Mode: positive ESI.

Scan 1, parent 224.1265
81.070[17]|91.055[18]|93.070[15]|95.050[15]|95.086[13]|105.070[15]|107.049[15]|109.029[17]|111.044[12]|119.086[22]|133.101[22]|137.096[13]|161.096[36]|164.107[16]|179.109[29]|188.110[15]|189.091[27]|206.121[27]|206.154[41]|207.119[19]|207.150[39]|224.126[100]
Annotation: Ion formula probably C10H19NNaO3+. This ion alone may not settle the call. Eluted at 2.4 min.

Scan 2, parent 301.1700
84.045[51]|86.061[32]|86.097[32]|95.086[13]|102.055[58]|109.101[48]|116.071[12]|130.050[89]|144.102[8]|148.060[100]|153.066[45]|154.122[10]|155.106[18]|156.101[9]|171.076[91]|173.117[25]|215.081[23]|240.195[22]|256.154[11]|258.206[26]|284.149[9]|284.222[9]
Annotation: Low-mass fragments fit 116.071 C5H10NO2+, 109.101 C8H13+, 102.055 C4H8NO2+, 95.086 C7H11+, 86.097 C5H12N+, 86.061 C4H8NO+, 84.045 C4H6NO+. Often a marker: 86.097 (leucine or isoleucine immonium), 84.045 (glutamate or glutamine fragment); isomers are possible. Eluted at 2.4 min.

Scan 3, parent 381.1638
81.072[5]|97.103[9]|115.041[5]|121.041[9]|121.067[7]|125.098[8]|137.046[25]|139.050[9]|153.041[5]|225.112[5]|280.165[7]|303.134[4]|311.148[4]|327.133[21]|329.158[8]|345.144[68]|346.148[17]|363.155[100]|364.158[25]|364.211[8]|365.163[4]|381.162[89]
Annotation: Mass differences fit H2O to 363.155, 2 H2O to 345.144, 3 H2O to 327.133. Low-mass fragments fit 139.050 C6H7N2O2+, 137.046 C5H5N4O+. Eluted at 2.4 min.

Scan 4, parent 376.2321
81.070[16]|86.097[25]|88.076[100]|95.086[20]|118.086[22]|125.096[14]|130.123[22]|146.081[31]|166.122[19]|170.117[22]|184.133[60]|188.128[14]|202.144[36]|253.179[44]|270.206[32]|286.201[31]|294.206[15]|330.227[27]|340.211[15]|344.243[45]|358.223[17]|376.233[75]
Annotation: Ion formula probably C18H34NO7+. A better scan would help confirm this. Eluted at 2.4 min.
Assigned peaks: 81.070 = C6H9+; 86.097 = C5H12N+; 88.076 = C4H10NO+; 95.086 = C7H11+; 118.086 = C5H12NO2+; 130.123 = C7H16NO+; 146.081 = C6H12NO3+; 166.122 = C10H16NO+; 170.117 = C9H16NO2+; 184.133 = C10H18NO2+; 188.128 = C9H18NO3+; 202.144 = C10H20NO3+; 253.179 = C15H25O3+; 270.206 = C15H28NO3+; 286.201 = C15H28NO4+ (C3H6O3 lost); 294.206 = C17H28NO3+ (CH6O4 lost); 330.227 = C17H32NO5+ (CH2O2 lost); 340.211 = C18H30NO5+ (2 H2O lost); 358.223 = C18H32NO6+ (H2O lost); 376.233 = precursor

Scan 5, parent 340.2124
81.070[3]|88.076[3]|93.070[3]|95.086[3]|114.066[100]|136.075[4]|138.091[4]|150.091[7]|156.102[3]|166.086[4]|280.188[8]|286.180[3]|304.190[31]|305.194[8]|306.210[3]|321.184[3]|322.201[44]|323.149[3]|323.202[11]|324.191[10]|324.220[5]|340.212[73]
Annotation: Ion formula probably C18H30NO5+. This ion alone may not settle the call. Eluted at 2.5 min.

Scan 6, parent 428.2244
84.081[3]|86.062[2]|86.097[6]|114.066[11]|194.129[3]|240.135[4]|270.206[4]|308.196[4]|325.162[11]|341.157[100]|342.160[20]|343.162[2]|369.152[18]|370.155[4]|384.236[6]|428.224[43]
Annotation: Ion C19H35NNaO8+, likely [M+Na]+ of C19H35NO8; structure open. Class: Fatty Acyls. This ion alone may not settle the call. Eluted at 2.5 min.
Assigned peaks: 86.097 = C5H12N+; 270.206 = C15H28NO3+; 325.162 = C15H26NaO6+; 341.157 = C15H26NaO7+ (C4H9NO lost); 369.152 = C16H26NaO8+ (C3H9N lost); 384.236 = C18H35NNaO6+ (CO2 lost); 428.224 = precursor

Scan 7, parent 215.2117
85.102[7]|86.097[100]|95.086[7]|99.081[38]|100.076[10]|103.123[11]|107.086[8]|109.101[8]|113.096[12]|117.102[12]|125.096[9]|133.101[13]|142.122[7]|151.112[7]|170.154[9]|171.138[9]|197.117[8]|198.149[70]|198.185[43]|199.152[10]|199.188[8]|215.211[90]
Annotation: Ion formula probably C12H27N2O+. The call may need more than this one scan. Eluted at 2.5 min.
Assigned peaks: 85.102 = C6H13+; 86.097 = C5H12N+; 95.086 = C7H11+; 99.081 = C6H11O+; 100.076 = C5H10NO+; 103.123 = C5H15N2+; 107.086 = C8H11+; 109.101 = C8H13+; 113.096 = C7H13O+; 117.102 = C5H13N2O+ (C7H14 lost); 142.122 = C8H16NO+ (C4H11N lost); 170.154 = C10H20NO+ (C2H7N lost); 198.185 = C12H24NO+ (NH3 lost); 215.211 = precursor

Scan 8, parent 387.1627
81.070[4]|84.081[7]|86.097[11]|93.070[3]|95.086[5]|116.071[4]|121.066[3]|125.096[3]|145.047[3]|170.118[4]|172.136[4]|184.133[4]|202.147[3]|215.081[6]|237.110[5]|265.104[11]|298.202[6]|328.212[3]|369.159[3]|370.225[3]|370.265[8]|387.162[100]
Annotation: Low-mass fragments fit 116.071 C5H10NO2+, 95.086 C7H11+, 93.070 C7H9+, 86.097 C5H12N+, 84.081 C5H10N+, 81.070 C6H9+. Often a marker: 86.097 (leucine or isoleucine immonium), 84.081 (lysine or pipecolate immonium); isomers are possible. Eluted at 2.5 min.

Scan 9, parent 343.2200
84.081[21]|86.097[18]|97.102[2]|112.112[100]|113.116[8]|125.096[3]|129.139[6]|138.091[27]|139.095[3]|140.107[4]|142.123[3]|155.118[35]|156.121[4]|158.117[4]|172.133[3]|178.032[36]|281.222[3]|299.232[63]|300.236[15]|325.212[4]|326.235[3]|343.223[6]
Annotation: Ion formula probably C17H31N2O5+. Eluted at 2.5 min.
Assigned peaks: 84.081 = C5H10N+; 86.097 = C5H12N+; 112.112 = C7H14N+; 129.139 = C7H17N2+; 138.091 = C8H12NO+; 140.107 = C8H14NO+; 155.118 = C8H15N2O+; 299.232 = C16H31N2O3+ (CO2 lost); 343.223 = precursor

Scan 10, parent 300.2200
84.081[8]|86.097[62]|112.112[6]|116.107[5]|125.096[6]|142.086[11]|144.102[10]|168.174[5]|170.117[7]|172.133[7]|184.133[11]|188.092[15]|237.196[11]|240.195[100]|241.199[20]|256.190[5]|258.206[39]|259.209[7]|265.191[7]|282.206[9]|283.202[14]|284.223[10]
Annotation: Low-mass fragments fit 112.112 C7H14N+, 86.097 C5H12N+, 84.081 C5H10N+. Often a marker: 86.097 (leucine or isoleucine immonium); isomers are possible. Eluted at 2.5 min.

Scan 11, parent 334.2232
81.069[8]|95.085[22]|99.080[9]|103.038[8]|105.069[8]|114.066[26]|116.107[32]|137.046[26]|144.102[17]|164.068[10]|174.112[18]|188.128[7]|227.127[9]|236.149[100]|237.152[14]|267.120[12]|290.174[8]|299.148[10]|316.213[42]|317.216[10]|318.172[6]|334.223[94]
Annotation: Mass differences fit H2O to 316.213. Candidate ion formulas, none certain: C16H32NO6+ 0.81. The first would be C16H31NO6 as [M+H]+. Under C16H32NO6+: assigned ions: 316.213 C16H30NO5+, 236.149 C10H22NO5+, 188.128 C9H18NO3+, 174.112 C8H16NO3+, 144.102 C7H14NO2+, 116.107 C6H14NO+, 81.069 C6H9+. Eluted at 2.6 min.

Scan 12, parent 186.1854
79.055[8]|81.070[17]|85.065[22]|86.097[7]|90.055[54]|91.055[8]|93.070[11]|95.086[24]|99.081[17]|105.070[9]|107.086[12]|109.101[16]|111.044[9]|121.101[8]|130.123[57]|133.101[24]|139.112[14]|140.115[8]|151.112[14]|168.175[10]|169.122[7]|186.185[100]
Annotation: Ion C11H24NO+, likely [M+H]+ of C11H23NO; structure open. Eluted at 2.6 min.
Assigned peaks: 79.055 = C6H7+; 81.070 = C6H9+; 85.065 = C5H9O+; 86.097 = C5H12N+; 93.070 = C7H9+ (C4H15NO lost); 95.086 = C7H11+ (C4H13NO lost); 99.081 = C6H11O+ (C5H13N lost); 109.101 = C8H13+ (C3H11NO lost); 130.123 = C7H16NO+ (C4H8 lost); 168.175 = C11H22N+ (H2O lost); 186.185 = precursor

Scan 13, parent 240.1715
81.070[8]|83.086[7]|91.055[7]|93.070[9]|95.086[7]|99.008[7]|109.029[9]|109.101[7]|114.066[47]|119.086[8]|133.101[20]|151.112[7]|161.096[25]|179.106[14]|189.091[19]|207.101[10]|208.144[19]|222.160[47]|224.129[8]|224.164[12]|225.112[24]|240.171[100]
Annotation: Ion formula probably C12H22N3O2+. Eluted at 2.6 min.
Assigned peaks: 81.070 = C6H9+; 83.086 = C6H11+; 91.055 = C7H7+; 93.070 = C7H9+; 95.086 = C7H11+; 109.029 = C6H5O2+; 109.101 = C8H13+; 114.066 = C4H8N3O+; 119.086 = C9H11+; 151.112 = C10H15O+ (C2H7N3O lost); 161.096 = C11H13O+ (CH9N3O lost); 179.106 = C11H15O2+ (CH7N3 lost); 208.144 = C11H18N3O+ (CH4O lost); 222.160 = C12H20N3O+ (H2O lost); 240.171 = precursor

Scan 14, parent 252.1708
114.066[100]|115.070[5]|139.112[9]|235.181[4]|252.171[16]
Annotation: Ion formula probably C13H22N3O2+. This ion alone may not settle the call. Eluted at 2.6 min.
Assigned peaks: 114.066 = C4H8N3O+; 139.112 = C9H15O+; 252.171 = precursor

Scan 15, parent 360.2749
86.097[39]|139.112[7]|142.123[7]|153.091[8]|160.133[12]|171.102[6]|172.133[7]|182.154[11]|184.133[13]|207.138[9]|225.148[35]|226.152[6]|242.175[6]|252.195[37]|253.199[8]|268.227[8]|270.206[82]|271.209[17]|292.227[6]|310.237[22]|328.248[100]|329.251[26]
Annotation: Ion formula probably C19H38NO5+. The call may need more than this one scan. Eluted at 2.6 min.
Assigned peaks: 139.112 = C9H15O+; 153.091 = C9H13O2+; 160.133 = C8H18NO2+; 171.102 = C9H15O3+; 172.133 = C9H18NO2+; 182.154 = C11H20NO+; 184.133 = C10H18NO2+; 242.175 = C13H24NO3+; 268.227 = C16H30NO2+ (C3H8O3 lost); 270.206 = C15H28NO3+ (C4H10O2 lost); 292.227 = C18H30NO2+ (CH8O3 lost); 310.237 = C18H32NO3+ (CH6O2 lost); 328.248 = C18H34NO4+ (CH4O lost)

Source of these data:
Study organism: Homo sapiens
MS platform: Q Exactive
Preparation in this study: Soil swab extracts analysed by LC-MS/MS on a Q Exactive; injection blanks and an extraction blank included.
Setting: pine forest
Health: post rupture
Treatment: corpse decomposition
Time: 18 days since placement
Material: soil beneath corpse left hip
Data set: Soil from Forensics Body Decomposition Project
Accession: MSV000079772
